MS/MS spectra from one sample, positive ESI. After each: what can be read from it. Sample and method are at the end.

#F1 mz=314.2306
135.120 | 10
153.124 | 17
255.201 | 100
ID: Ion formula probably C17H32NO4+. This scan alone may not settle the call. Much of the strong signal is not assigned to this ion. It comes off at 645 s.

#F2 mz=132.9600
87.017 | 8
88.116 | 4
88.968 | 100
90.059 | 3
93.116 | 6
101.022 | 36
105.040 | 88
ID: Reads as inorganic or metal-containing ion. It comes off at 645 s.

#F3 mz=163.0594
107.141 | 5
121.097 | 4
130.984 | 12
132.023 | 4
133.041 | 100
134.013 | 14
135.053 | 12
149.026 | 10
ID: Ion formula probably C6H11O5+. This scan alone may not settle the call. Much of the strong signal is not assigned to this ion. It comes off at 645 s.

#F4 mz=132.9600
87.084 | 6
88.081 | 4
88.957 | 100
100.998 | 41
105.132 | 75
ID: Reads as inorganic or metal-containing ion. This scan alone may not settle the call. It comes off at 646 s.

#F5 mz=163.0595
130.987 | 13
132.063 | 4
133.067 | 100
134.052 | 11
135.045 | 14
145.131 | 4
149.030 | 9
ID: Ion formula probably C6H11O5+. This scan alone may not settle the call. Much of the strong signal is not assigned to this ion. It comes off at 646 s.

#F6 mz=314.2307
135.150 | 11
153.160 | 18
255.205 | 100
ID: Ion formula probably C17H32NO4+. This scan alone may not settle the call. Much of the strong signal is not assigned to this ion. It comes off at 647 s.

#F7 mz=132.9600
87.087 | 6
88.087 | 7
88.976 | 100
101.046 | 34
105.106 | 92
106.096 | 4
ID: Reads as inorganic or metal-containing ion. This scan alone may not settle the call. It comes off at 647 s.

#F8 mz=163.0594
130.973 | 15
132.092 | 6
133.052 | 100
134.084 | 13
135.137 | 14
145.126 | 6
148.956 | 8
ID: Ion formula probably C6H11O5+. This scan alone may not settle the call. It comes off at 647 s.

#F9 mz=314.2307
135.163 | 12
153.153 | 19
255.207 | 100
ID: Ion formula probably C17H32NO4+. This scan alone may not settle the call. Much of the strong signal is not assigned to this ion. It comes off at 647 s.

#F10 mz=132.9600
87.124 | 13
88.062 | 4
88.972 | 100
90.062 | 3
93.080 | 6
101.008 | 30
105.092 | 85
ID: Reads as inorganic or metal-containing ion. This scan alone may not settle the call. It comes off at 648 s.

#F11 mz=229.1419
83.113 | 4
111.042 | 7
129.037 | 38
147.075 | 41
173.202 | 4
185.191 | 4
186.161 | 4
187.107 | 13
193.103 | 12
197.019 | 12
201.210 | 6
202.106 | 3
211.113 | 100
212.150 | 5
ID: Ion formula probably C12H21O4+. This scan alone may not settle the call. Much of the strong signal is not assigned to this ion. It comes off at 648 s.

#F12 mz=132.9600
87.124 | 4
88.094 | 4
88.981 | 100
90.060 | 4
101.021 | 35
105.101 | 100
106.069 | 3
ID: Reads as inorganic or metal-containing ion. This scan alone may not settle the call. It comes off at 648 s.

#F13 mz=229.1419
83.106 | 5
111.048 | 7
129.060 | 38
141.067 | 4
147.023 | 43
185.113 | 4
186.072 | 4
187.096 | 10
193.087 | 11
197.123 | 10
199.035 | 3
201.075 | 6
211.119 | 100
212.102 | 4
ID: Ion formula probably C12H21O4+. This scan alone may not settle the call. Much of the strong signal is not assigned to this ion. It comes off at 649 s.

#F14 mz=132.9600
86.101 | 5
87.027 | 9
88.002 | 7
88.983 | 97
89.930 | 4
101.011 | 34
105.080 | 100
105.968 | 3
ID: Reads as inorganic or metal-containing ion. This scan alone may not settle the call. It comes off at 649 s.

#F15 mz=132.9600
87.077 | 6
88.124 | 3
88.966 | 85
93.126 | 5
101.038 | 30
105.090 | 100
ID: Reads as inorganic or metal-containing ion. This scan alone may not settle the call. It comes off at 650 s.

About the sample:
Organism: Homo sapiens
Mass spectrometer: LTQ Orbitrap Velos (Thermo Scientific)
Preparation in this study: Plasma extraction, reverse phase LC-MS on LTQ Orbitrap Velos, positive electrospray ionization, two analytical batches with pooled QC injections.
Material: maternal plasma
Project: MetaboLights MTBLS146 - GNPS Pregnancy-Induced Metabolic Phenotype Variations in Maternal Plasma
